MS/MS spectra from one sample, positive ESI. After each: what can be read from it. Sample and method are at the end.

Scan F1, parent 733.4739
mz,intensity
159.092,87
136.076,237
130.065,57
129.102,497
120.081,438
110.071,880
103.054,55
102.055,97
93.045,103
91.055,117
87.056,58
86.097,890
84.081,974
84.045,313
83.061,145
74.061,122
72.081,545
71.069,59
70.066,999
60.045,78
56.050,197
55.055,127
Fragments with one fitting formula: 159.092 C10H11N2+, 130.065 C9H8N+, 120.081 C8H10N+, 110.071 C5H8N3+, 103.054 C8H7+, 102.055 C4H8NO2+, 93.045 C5H5N2+, 91.055 C7H7+, 87.056 C3H7N2O+, 86.097 C5H12N+, 84.081 C5H10N+, 84.045 C4H6NO+, 83.061 C4H7N2+, 74.061 C3H8NO+, 72.081 C4H10N+, 70.066 C4H8N+, 60.045 C2H6NO+, 56.050 C3H6N+, 55.055 C4H7+. No formula scored well. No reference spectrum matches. It comes off at 6.1 min.

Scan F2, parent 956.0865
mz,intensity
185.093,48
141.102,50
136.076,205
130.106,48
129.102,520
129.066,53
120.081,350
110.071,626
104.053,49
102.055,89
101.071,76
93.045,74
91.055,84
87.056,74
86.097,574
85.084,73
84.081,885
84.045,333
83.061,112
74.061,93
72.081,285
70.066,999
Fragments with one fitting formula: 136.076 C8H10NO+, 129.066 C5H9N2O2+, 120.081 C8H10N+, 110.071 C5H8N3+, 102.055 C4H8NO2+, 101.071 C4H9N2O+, 93.045 C5H5N2+, 91.055 C7H7+, 87.056 C3H7N2O+, 86.097 C5H12N+, 84.081 C5H10N+, 84.045 C4H6NO+, 83.061 C4H7N2+, 74.061 C3H8NO+, 72.081 C4H10N+, 70.066 C4H8N+. No formula scored well. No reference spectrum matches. It comes off at 6.2 min.

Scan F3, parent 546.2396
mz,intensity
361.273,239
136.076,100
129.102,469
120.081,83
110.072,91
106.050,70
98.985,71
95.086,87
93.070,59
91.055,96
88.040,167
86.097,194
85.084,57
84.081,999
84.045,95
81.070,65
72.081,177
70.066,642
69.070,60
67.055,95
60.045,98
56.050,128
Best ion formula, uncertain: C22H36N5O11+. This spectrum alone may not be enough to confirm it. It comes off at 6.2 min.
Assigned peaks: 136.076 = C8H10NO+; 129.102 = C6H13N2O+; 120.081 = C8H10N+; 110.072 = C5H8N3+; 106.050 = C3H8NO3+; 95.086 = C7H11+; 93.070 = C7H9+; 91.055 = C7H7+; 88.040 = C3H6NO2+; 86.097 = C5H12N+; 84.081 = C5H10N+; 84.045 = C4H6NO+; 81.070 = C6H9+; 72.081 = C4H10N+; 70.066 = C4H8N+; 69.070 = C5H9+; 67.055 = C5H7+; 60.045 = C2H6NO+; 56.050 = C3H6N+
Possible structures for C22H35N5O11 [M+H]+ (probability): CC(C)C(NC(=O)C(N)CC(=O)O)C(=O)N1CCCC1C(=O)NC(CO)C(=O)NC(CCC(=O)O)C(=O)O (in silico), p=0.14; not listed, p=0.86

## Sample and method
Species: Golden Syrian hamster
Mass spectrometer: Q Exactive Plus
Study design: Golden Syrian hamsters were infected with Leishmania donovani, some also given antibiotics (ABX), alongside naive controls. Liver, gut and spleen extracts were profiled by untargeted LC-MS to find metabolites perturbed by infection in each organ.
Treatment: no antibiotics
Method: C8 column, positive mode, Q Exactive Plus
Material: spleen
Health: infected with Leishmania donovani
Project: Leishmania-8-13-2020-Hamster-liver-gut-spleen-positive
